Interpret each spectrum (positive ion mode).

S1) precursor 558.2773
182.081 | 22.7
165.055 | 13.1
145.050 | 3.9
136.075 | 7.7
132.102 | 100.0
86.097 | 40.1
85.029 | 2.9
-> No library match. No formula scored well. Small ions: 132.102 C6H14NO2+, 86.097 C5H12N+. Often a marker: 86.097 (leucine or isoleucine immonium); isomers are possible. tR 1.9 min.

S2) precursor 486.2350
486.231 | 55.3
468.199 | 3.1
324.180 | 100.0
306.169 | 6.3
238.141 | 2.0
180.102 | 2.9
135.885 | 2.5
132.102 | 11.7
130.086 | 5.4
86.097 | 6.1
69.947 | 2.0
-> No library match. Tentative formulas, best first: C23H36NO10+ 0.17. Small ions: 132.102 C6H14NO2+, 130.086 C6H12NO2+, 86.097 C5H12N+. tR 1.9 min.

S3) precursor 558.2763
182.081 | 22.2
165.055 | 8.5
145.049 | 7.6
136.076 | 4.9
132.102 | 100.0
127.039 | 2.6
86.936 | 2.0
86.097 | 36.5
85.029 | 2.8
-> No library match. Tentative formulas, best first: C23H44NO14+ 0.78. Under C23H44NO14+: fragments: 182.081 C9H12NO3+, 165.055 C9H9O3+, 145.049 C6H9O4+. tR 2.3 min.

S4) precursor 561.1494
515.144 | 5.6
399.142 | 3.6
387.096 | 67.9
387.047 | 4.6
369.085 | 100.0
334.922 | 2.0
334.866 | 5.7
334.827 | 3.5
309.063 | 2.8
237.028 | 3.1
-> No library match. Tentative formulas, best first: C29H25N2O10+ 0.39; C26H31ClNaO10+ 0.17. tR 3.7 min.

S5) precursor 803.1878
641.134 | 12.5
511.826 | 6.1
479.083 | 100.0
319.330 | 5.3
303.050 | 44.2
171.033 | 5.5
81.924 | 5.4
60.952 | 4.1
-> C33H39O23+; most likely C33H38O23 as [M+H]+. No structure assigned. Confidence 0.87. tR 3.8 min.
Peak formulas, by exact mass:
- 303.050 = C15H11O7+
- 479.083 = C21H19O13+
- 641.134 = C27H29O18+
Possible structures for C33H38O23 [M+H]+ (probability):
- Quercetin 3-gentiobioside-7-glucuronide, O=C(O)C1OC(Oc2cc(O)c3c(=O)c(OC4OC(COC5OC(CO)C(O)C(O)C5O)C(O)C(O)C4O)c(-c4ccc(O)c(O)c4)oc3c2)C(O)C(O)C1O, p=0.13
- 6-Hydroxyl kaempherol-3,6-O-diglucosyl-7-O-Glucuronic acid, O=C(O)C1OC(Oc2cc3oc(-c4ccc(O)cc4)c(OC4OC(CO)C(O)C(O)C4O)c(=O)c3c(O)c2OC2OC(CO)C(O)C(O)C2O)C(O)C(O)C1O, p=0.04
- none of these, p=0.83

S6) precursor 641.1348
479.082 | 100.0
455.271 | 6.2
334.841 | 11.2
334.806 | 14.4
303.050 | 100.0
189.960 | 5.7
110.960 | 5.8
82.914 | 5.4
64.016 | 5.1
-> Best ion formula, uncertain: C27H29O18+. Confidence 0.87. tR 4.0 min.
Peak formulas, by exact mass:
- 303.050 = C15H11O7+
- 479.082 = C21H19O13+
Possible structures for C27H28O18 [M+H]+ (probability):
- O=C(O)C1OC(Oc2cc(O)c3c(=O)c(OC4OC(C(O)CO)C(O)C4O)c(-c4ccc(O)c(O)c4)oc3c2)C(O)C(O)C1O, p=0.11
- O=C(O)C1OC(Oc2cc(-c3oc4cc(O)cc(O)c4c(=O)c3OC3OC(C(O)CO)C(O)C3O)ccc2O)C(O)C(O)C1O, p=0.03
- none of these, p=0.86

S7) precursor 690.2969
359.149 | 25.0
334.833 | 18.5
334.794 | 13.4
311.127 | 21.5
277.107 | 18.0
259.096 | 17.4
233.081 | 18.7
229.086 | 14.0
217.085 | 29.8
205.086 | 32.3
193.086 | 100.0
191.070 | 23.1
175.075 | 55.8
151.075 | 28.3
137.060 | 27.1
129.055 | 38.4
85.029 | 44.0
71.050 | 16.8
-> Best ion formula, uncertain: C31H48NO16+. Confidence 0.61. tR 4.0 min.
Peak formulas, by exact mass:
- 71.050 = C4H7O+
- 85.029 = C4H5O2+
- 129.055 = C6H9O3+
- 137.060 = C8H9O2+
- 151.075 = C9H11O2+
- 175.075 = C11H11O2+
- 191.070 = C11H11O3+
- 193.086 = C11H13O3+
- 205.086 = C12H13O3+
- 217.085 = C13H13O3+
- 229.086 = C14H13O3+
- 233.081 = C13H13O4+
- 259.096 = C15H15O4+
- 277.107 = C15H17O5+
- 311.127 = C19H19O4+
- 359.149 = C20H23O6+

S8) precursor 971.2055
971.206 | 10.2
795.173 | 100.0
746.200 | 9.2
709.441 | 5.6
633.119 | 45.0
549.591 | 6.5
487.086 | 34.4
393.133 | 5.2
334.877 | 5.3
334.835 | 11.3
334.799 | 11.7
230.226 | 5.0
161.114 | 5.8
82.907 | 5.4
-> C42H44NaO25+; most likely C42H44O25 as [M+Na]+. No structure assigned. Confidence 0.71. tR 4.1 min.
Peak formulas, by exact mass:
- 393.133 = C23H21O6+
- 633.119 = C30H26NaO14+
- 795.173 = C36H36NaO19+
- 971.206 = precursor

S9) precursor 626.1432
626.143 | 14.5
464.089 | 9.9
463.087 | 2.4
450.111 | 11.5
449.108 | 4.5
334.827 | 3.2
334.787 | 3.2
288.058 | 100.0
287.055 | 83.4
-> C27H29O17+; most likely C27H28O17 as [M+H]+. No structure assigned. The selected precursor is its M+1 isotope peak. Confidence 0.86. tR 4.2 min.

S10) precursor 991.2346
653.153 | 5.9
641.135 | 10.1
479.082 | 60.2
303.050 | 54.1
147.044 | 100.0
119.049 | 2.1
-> C44H47O26+; most likely C44H46O26 as [M+H]+. No structure assigned. Confidence 0.78. tR 4.4 min.
Peak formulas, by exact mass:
- 147.044 = C9H7O2+
- 303.050 = C15H11O7+
- 479.082 = C21H19O13+
- 641.135 = C27H29O18+

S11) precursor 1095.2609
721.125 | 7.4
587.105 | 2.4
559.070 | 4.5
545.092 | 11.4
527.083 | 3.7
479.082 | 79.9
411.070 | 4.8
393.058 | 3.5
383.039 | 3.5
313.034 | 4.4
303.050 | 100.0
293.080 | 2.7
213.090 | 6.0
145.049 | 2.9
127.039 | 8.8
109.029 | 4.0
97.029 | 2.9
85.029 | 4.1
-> Best ion formula, uncertain: C51H51O27+. Confidence 0.58. tR 4.6 min.
Peak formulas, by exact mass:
- 85.029 = C4H5O2+
- 109.029 = C6H5O2+
- 127.039 = C6H7O3+
- 213.090 = C14H13O2+
- 303.050 = C15H11O7+
- 313.034 = C16H9O7+
- 411.070 = C21H15O9+
- 479.082 = C21H19O13+
- 721.125 = C31H29O20+

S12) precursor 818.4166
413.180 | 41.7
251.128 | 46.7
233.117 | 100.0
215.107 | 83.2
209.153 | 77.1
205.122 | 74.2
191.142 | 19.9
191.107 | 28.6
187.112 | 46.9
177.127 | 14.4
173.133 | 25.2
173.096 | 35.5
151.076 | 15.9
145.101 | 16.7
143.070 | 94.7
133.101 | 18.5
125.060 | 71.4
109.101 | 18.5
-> Best ion formula, uncertain: C39H64NO17+. Confidence 0.62. tR 5.0 min.
Peak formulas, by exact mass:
- 109.101 = C8H13+
- 125.060 = C7H9O2+
- 133.101 = C10H13+
- 143.070 = C7H11O3+
- 145.101 = C11H13+
- 151.076 = C9H11O2+
- 173.096 = C12H13O+
- 173.133 = C13H17+
- 177.127 = C12H17O+
- 187.112 = C13H15O+
- 191.107 = C12H15O2+
- 191.142 = C13H19O+
- 205.122 = C13H17O2+
- 209.153 = C13H21O2+
- 215.107 = C14H15O2+
- 233.117 = C14H17O3+
- 251.128 = C14H19O4+
- 413.180 = C20H29O9+

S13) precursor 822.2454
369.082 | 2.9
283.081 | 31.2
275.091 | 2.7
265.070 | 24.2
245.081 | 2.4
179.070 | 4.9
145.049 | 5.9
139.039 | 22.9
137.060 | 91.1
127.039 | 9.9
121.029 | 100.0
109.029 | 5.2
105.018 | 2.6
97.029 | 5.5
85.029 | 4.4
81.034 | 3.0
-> Best ion formula, uncertain: C37H44NO20+. Confidence 0.60. tR 5.1 min.
Peak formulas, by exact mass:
- 85.029 = C4H5O2+
- 97.029 = C5H5O2+
- 109.029 = C6H5O2+
- 121.029 = C7H5O2+
- 127.039 = C6H7O3+
- 137.060 = C8H9O2+
- 139.039 = C7H7O3+
- 145.049 = C6H9O4+
- 179.070 = C10H11O3+
- 265.070 = C13H13O6+
- 283.081 = C13H15O7+

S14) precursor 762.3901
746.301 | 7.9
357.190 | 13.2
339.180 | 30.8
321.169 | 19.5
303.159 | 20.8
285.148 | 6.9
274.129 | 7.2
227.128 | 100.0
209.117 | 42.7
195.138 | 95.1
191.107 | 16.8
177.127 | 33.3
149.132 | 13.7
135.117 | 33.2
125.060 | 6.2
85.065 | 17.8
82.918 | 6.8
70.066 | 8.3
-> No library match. No formula scored well. Small ions: 149.132 C11H17+, 135.117 C10H15+, 125.060 C7H9O2+, 85.065 C5H9O+, 70.066 C4H8N+. tR 5.2 min.

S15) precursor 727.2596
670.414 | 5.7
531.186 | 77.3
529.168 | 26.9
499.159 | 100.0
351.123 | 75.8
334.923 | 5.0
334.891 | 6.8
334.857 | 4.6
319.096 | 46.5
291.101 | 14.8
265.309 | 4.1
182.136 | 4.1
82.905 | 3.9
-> Best ion formula, uncertain: C37H43O15+. A better scan would help confirm this. Confidence 0.80. tR 5.3 min.
Peak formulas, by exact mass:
- 291.101 = C19H15O3+
- 319.096 = C20H15O4+
- 351.123 = C21H19O5+
- 499.159 = C26H27O10+
- 531.186 = C27H31O11+

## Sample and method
Species: Salvia verticillata
MS platform: Orbitrap Fusion
Study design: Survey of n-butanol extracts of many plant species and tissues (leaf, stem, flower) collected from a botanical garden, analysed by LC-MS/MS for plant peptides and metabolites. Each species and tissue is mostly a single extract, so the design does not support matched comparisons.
Setting: botanical garden, adult live plants
Material: leaf
Project: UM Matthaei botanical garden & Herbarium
